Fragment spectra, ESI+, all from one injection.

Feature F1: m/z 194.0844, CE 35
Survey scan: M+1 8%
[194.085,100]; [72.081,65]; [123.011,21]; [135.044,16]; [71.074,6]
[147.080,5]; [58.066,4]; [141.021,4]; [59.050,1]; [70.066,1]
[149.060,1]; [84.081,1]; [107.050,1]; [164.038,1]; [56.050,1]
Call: Tentative composition C7H16NO3S+. RT = 8.3 min.
Peaks: 58.066 C3H8N+ (C4H8O3S lost); 72.081 C4H10N+ (C3H6O3S lost); 123.011 C3H7O3S+ (C4H9N lost); 194.085 precursor

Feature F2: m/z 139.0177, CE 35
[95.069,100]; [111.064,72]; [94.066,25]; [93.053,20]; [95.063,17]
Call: Likely inorganic or metal-containing ion. This scan alone may not settle the call. The spectrum may be mixed. RT = 8.4 min

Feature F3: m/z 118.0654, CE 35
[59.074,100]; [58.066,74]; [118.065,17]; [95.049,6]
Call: The ion is C8H8N+. The spectrum may be mixed. RT = 8.4 min

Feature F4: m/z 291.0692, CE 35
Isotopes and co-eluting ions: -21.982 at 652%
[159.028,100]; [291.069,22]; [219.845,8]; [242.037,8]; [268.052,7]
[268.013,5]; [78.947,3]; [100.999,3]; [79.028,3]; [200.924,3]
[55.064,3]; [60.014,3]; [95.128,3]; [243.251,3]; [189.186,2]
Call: Tentative composition C10H12N4NaO5+. This ion alone may not settle the call. RT = 8.4 min.
Peaks: 159.028 C5H4N4NaO+ (C5H8O4 lost); 291.069 precursor

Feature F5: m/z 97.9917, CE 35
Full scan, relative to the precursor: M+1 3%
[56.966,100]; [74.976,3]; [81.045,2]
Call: Likely inorganic or metal-containing ion. This scan alone may not settle the call. RT = 8.4 min

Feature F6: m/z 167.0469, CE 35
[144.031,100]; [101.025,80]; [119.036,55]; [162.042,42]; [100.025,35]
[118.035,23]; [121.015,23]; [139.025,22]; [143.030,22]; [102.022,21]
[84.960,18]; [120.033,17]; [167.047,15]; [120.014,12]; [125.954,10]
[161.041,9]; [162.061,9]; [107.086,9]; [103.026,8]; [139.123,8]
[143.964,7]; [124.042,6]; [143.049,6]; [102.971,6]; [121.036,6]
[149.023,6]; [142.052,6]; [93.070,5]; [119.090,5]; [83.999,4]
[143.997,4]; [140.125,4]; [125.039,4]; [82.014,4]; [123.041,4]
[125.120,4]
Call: No annotation. The spectrum may be mixed. RT = 8.2 min

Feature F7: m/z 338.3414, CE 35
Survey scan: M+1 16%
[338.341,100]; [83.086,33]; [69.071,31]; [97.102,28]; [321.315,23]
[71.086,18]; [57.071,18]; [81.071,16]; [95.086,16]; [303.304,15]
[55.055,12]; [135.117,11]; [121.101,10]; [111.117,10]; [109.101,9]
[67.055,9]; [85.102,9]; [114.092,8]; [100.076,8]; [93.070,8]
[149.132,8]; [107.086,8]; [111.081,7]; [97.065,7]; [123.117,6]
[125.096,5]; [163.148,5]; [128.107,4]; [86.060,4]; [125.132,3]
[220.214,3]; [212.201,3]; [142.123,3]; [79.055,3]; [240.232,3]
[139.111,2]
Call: Likely the lipid FA 22:1 amide (C22H43NO, [M+H]+). RT = 8.4 min.
Peaks: 55.055 C4H7+; 57.071 C4H9+; 67.055 C5H7+; 69.071 C5H9+; 71.086 C5H11+; 79.055 C6H7+; 81.071 C6H9+; 83.086 C6H11+; 85.102 C6H13+; 86.060 C4H8NO+; 93.070 C7H9+; 95.086 C7H11+; 97.065 C6H9O+; 97.102 C7H13+; 100.076 C5H10NO+; 107.086 C8H11+; 109.101 C8H13+; 111.081 C7H11O+; 111.117 C8H15+; 114.092 C6H12NO+; 121.101 C9H13+; 123.117 C9H15+; 125.096 C8H13O+; 125.132 C9H17+; 128.107 C7H14NO+; 135.117 C10H15+; 139.111 C9H15O+ (C13H29N lost); 142.123 C8H16NO+ (C14H28 lost); 149.132 C11H17+ (C11H27NO lost); 163.148 C12H19+ (C10H25NO lost); 212.201 C13H26NO+ (C9H18 lost); 240.232 C15H30NO+ (C7H14 lost); 338.341 precursor

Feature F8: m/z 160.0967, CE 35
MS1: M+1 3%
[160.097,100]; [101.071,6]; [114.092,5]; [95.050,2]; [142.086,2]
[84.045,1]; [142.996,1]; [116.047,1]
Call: Ion C7H14NO3+, likely [M+H]+ of C7H13NO3; structure open. RT = 8.4 min.
Peaks: 84.045 C4H6NO+ (C3H8O2 lost); 95.050 C6H7O+ (CH7NO2 lost); 114.092 C6H12NO+ (CH2O2 lost); 142.086 C7H12NO2+ (H2O lost); 160.097 precursor

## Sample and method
Acquired on: Q Exactive
Run details: material: marine particulate matter on filter; treatment: 13C7,15N-labelled homarine; setting: Puget Sound seawater, 8 m depth, summer; time: 96 hours; method: HILIC positive mode DDA; latitude and longitude as deposited: 48.15 N, 123.01 W; dose: 90 nM
Title: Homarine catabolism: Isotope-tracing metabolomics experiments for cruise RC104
